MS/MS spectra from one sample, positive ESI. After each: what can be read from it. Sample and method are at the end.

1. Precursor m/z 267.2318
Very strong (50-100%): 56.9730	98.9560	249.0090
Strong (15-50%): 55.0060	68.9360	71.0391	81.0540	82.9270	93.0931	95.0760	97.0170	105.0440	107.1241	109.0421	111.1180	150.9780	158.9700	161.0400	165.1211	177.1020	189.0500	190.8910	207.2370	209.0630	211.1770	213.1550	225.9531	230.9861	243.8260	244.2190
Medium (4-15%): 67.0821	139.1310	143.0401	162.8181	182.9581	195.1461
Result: Ion formula probably C17H31O2+. Some main peaks are unassigned, so the spectrum may be mixed. It comes off at 57.8 min.

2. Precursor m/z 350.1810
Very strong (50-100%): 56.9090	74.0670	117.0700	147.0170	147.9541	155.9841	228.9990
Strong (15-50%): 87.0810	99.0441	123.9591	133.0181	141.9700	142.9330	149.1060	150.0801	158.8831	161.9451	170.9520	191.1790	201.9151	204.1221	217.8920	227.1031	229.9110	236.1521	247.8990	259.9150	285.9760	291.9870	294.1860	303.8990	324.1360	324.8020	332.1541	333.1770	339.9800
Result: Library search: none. No formula scored well. Precursor loses C6H10O4 to 204.1221. It comes off at 57.8 min.

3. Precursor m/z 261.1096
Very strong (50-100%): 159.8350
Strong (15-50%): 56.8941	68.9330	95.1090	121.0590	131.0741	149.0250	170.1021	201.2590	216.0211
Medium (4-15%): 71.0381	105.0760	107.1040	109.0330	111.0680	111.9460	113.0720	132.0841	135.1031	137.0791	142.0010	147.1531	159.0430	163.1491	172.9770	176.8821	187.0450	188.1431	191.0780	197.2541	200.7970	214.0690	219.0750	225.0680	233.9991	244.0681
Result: Ion formula probably C13H18NaO4+. Another ion of the same compound would help confirm this. Some main peaks are unassigned, so the spectrum may be mixed. It comes off at 57.8 min.

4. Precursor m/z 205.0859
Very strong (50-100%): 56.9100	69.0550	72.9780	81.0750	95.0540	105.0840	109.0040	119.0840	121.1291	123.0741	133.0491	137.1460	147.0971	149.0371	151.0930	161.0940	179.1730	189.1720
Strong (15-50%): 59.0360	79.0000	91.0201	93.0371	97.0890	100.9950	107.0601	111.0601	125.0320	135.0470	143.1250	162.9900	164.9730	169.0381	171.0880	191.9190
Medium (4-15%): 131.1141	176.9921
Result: Ion formula probably C12H13O3+. Some main peaks are unassigned, so the spectrum may be mixed. It comes off at 57.8 min.

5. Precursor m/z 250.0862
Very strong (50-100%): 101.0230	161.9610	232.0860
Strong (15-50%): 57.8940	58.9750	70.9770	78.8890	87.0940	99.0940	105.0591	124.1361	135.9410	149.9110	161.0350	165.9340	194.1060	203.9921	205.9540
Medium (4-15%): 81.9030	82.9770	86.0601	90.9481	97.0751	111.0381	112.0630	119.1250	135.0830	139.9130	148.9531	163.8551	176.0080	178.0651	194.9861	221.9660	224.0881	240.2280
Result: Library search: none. No formula scored well. It comes off at 57.8 min.

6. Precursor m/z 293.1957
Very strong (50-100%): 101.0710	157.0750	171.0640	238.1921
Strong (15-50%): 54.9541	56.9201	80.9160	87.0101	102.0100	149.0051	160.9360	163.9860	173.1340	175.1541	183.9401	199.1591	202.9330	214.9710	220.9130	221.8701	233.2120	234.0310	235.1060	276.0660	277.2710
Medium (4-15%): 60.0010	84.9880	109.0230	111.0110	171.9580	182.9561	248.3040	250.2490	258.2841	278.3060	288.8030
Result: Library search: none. No formula scored well. It comes off at 57.8 min.

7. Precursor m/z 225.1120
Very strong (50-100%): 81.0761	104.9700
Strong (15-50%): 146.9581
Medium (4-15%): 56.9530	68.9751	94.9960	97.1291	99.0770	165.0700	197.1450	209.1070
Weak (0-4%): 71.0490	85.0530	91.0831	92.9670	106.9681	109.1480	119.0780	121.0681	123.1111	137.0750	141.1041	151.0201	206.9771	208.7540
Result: The ion is C12H17O4+. This scan alone may not settle the call. It comes off at 57.8 min.

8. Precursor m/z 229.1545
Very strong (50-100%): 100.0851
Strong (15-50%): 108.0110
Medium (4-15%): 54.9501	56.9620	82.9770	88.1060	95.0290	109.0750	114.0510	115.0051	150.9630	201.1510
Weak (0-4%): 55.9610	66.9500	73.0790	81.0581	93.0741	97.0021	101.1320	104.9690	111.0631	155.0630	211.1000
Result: Ion formula probably C11H21N2O3+. This scan alone may not settle the call. It comes off at 57.8 min.

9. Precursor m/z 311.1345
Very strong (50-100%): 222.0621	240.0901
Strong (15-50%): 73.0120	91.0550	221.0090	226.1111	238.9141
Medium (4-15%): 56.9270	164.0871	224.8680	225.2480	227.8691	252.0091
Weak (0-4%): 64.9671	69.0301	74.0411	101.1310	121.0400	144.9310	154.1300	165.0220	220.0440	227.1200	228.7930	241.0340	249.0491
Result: Reads as siloxane background ion. This scan alone may not settle the call. It comes off at 57.8 min.

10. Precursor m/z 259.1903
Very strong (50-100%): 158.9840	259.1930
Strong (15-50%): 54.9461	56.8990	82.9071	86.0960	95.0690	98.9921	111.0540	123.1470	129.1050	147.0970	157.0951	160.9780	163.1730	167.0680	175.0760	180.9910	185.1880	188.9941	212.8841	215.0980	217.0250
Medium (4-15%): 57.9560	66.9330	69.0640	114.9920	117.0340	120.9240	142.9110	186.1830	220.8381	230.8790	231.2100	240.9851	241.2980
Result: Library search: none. No formula scored well. It comes off at 57.8 min.

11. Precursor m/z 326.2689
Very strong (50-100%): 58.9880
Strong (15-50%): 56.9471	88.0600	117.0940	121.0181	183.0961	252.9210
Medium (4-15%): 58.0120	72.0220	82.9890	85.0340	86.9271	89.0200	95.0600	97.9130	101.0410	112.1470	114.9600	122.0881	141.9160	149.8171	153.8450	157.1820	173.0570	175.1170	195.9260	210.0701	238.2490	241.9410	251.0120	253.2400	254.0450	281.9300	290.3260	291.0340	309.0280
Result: Ion formula probably C19H36NO3+. Some main peaks are unassigned, so the spectrum may be mixed. It comes off at 57.8 min.

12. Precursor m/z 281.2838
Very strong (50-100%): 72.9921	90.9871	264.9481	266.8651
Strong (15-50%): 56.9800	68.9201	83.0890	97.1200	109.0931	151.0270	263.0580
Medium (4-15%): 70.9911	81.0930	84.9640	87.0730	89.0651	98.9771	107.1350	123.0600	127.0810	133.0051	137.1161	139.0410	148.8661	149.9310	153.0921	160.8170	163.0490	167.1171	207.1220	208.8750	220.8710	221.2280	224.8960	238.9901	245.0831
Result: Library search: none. No formula scored well. It comes off at 57.8 min.

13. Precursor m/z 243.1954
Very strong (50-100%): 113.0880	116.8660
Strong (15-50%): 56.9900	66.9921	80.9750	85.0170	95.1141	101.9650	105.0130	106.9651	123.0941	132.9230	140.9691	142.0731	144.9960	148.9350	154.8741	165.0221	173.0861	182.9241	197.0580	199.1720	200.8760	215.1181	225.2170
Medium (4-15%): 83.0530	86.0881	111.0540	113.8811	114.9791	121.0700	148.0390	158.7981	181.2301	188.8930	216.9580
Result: Ion formula probably C14H27O3+. Another ion of the same compound would help confirm this. Some main peaks are unassigned, so the spectrum may be mixed. It comes off at 57.8 min.

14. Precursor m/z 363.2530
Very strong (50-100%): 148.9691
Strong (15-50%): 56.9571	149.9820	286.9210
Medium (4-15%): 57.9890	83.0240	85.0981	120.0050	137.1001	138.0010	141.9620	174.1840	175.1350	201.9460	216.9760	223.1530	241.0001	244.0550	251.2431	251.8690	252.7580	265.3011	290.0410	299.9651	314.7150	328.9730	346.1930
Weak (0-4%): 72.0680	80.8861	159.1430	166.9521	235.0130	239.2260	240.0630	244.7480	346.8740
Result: Ion formula probably C22H35O4+. Some main peaks are unassigned, so the spectrum may be mixed. It comes off at 57.8 min.

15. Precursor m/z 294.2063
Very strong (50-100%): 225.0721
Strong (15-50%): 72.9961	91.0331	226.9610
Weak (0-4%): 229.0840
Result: Ion formula probably C17H28NO3+. Some main peaks are unassigned, so the spectrum may be mixed. It comes off at 57.8 min.

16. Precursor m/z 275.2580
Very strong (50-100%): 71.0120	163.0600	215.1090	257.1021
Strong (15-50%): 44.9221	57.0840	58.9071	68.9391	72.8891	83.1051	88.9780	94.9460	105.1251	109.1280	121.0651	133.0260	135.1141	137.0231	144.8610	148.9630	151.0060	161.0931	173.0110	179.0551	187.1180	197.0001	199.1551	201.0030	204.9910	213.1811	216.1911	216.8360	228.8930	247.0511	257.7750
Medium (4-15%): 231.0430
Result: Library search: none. No formula scored well. It comes off at 57.8 min.

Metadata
Source: Homo sapiens
Instrument: Orbitrap Eclipse
Method: MS/MS in quadrupole linear ion trap
Material: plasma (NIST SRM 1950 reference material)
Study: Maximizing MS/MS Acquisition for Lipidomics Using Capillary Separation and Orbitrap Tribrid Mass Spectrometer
